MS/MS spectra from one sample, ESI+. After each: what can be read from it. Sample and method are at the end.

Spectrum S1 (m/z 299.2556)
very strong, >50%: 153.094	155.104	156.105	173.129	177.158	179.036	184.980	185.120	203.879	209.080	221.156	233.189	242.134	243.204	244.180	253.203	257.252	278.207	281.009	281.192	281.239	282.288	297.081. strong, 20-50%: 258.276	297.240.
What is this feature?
Ion formula probably C18H35O3+. A better scan would help confirm this. Retention 412 s.

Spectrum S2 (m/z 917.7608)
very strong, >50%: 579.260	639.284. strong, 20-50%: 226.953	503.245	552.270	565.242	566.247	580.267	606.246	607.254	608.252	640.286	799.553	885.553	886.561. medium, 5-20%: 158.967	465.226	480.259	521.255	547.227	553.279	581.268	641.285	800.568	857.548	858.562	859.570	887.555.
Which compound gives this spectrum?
Ion formula probably C58H102NaO6+. This ion alone may not settle the call. Retention 657 s.

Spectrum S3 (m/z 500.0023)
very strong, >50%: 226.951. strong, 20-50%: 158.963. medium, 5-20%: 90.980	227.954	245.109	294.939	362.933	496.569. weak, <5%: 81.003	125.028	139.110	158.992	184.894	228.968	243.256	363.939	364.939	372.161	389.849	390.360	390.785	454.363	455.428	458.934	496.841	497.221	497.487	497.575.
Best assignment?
Likely inorganic or metal-containing ion. (p = 0.80). Retention 743 s.

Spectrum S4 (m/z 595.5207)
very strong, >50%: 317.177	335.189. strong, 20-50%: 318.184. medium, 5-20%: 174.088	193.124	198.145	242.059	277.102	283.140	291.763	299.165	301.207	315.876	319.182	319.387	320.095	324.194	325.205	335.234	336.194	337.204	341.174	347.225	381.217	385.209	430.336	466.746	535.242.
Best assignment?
Ion formula probably C37H69O5+. What was isolated is the M+2 isotope of that ion. Retention 454 s.

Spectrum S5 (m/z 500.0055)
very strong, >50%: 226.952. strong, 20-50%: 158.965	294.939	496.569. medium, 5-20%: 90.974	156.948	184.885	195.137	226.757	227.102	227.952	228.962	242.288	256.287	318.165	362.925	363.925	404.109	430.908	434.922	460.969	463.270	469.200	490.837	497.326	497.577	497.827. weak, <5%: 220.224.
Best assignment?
Likely inorganic or metal-containing ion. A better scan would help confirm this. (p = 0.69). Retention 709 s.

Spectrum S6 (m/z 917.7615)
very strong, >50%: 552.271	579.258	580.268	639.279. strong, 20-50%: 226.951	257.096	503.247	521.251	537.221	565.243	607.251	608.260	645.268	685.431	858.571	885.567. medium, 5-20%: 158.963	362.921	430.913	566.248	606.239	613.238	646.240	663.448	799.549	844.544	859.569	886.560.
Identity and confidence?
Ion formula probably C58H102NaO6+. This ion alone may not settle the call. Some main peaks are unassigned, so the spectrum may be mixed. Retention 720 s.

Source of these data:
Sample origin: Cyanobacteria
Mass spectrometer: maXis
Preparation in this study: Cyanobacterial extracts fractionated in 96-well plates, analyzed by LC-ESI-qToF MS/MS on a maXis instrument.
This injection: method: LC-ESI-qToF MS/MS, maXis
Project: Cyanobacteria
